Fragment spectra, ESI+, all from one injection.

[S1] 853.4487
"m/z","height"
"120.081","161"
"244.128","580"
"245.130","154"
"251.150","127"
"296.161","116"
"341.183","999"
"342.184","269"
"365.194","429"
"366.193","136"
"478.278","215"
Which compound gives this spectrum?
Small ions: 120.081 C8H10N+. RT = 4.8 min

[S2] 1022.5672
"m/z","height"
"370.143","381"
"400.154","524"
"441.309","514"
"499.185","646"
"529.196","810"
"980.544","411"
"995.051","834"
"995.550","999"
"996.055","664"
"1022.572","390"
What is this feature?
Not annotated. RT = 4.8 min

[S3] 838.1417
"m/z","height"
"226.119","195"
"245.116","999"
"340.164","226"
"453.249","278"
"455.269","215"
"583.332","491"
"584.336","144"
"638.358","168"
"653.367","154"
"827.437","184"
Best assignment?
No confident match or formula. RT = 5.0 min

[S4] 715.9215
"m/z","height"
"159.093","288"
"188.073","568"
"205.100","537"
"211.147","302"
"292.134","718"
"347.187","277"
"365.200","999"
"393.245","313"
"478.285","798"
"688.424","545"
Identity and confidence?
Not annotated. RT = 5.1 min

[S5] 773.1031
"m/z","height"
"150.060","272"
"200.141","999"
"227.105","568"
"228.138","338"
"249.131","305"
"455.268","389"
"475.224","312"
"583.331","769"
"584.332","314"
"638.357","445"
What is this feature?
Unassigned. RT = 5.2 min

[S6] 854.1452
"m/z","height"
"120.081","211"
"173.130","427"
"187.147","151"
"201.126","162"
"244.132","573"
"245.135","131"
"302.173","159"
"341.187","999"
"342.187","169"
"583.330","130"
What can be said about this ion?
Small ions: 120.081 C8H10N+. RT = 5.2 min

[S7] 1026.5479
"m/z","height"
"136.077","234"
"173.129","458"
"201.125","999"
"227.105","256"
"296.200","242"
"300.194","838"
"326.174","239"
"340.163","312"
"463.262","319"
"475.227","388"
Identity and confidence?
Small ions: 136.077 C8H10NO+. RT = 5.3 min

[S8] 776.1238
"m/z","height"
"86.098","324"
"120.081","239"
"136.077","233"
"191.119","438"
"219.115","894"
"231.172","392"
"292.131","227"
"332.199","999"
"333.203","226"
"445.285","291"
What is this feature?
Small ions: 120.081 C8H10N+. RT = 5.3 min

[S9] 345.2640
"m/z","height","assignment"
"95.085","139","C7H11+"
"99.117","40","C7H15+"
"109.103","81",""
"145.085","999","C7H13O3+"
"183.174","125","C12H23O+ loss of C7H14O4"
"201.187","63",""
"257.212","675","C15H29O3+ loss of C4H8O2"
"258.211","73",""
"327.253","76","C19H35O4+ loss of H2O"
What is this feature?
Tentative composition C19H37O5+. RT = 8.3 min

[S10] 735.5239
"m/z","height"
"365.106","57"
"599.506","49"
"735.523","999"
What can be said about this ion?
Ion C37H76NaO12+, likely [M+Na]+ of C37H76O12; structure open. This ion alone may not settle the call. RT = 8.8 min

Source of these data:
Source given for the study: food metagenome
Instrument: maXis
Material: food and beverage
Method: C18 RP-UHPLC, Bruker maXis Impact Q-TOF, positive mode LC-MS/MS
Extract: ethanol
Dataset: Global Foodomics dataset 3500
